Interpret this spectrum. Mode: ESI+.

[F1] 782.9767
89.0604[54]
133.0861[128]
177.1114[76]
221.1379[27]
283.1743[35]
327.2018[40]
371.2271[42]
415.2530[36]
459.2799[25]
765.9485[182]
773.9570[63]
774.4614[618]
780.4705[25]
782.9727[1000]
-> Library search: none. No formula scored well. Precursor loses NH3 to 765.9485. Small ions: 89.0604 C4H9O2+. Elutes at 20 s.

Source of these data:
Organism or sample type: Rattus norvegicus
Study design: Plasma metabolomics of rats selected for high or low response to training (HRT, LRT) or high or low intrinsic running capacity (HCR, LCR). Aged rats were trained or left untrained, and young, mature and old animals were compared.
Sex: Male
Material: plasma
Method: RP LC-QTOF
Treatment: untrained control
Time: 4 week of age
Strain: high capacity runner (HCR)
Title: Metabolomics Workbench ST000759 - GNPS - Age and exercise effect on metabolomics in rats
Repository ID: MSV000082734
